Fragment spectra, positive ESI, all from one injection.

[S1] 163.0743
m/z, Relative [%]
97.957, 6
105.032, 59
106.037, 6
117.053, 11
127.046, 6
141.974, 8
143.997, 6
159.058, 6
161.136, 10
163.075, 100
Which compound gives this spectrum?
Ion formula C10H11O2+; adduct and structure open. A better scan would help confirm this. (p = 0.94). It comes off at 0.0 min.
Possible structures for C10H10O2 [M+H]+ (probability): Benzoylacetone, CC(=O)CC(=O)c1ccccc1 0.33; Allyl benzoate, C=CCOC(=O)c1ccccc1 0.14; not listed 0.53
Annotated peaks: m/z 163.075 precursor; m/z 105.032 C7H5O+

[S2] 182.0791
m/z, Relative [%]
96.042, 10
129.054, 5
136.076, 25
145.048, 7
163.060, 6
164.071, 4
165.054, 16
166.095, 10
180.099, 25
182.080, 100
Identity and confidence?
C9H12NO3+; most likely C9H11NO3 as [M+H]+. No structure assigned. A better scan would help confirm this. (p = 0.76). It comes off at 0.3 min.
Possible structures for C9H11NO3 [M+H]+ (probability): Tyrosine, NC(Cc1ccc(O)cc1)C(=O)O 0.27; o-Tyrosine, NC(Cc1ccccc1O)C(=O)O 0.03; not listed 0.70
Annotated peaks: m/z 182.080 precursor; m/z 165.054 C9H9O3+; m/z 164.071 C9H10NO2+; m/z 136.076 C8H10NO+; m/z 129.054 C6H9O3+; m/z 96.042 C5H6NO+

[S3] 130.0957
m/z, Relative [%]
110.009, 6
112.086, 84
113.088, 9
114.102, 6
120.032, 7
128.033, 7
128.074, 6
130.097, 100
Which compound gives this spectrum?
Ion formula probably C5H12N3O+. (p = 0.69). It comes off at 0.3 min.
Annotated peaks: m/z 130.097 precursor; m/z 112.086 C5H10N3+

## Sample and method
Organism: Homo sapiens
Mass spectrometer: maXis
Study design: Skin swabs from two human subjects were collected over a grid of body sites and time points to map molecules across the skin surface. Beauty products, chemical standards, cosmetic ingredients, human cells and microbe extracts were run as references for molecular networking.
Material: skin swab
Data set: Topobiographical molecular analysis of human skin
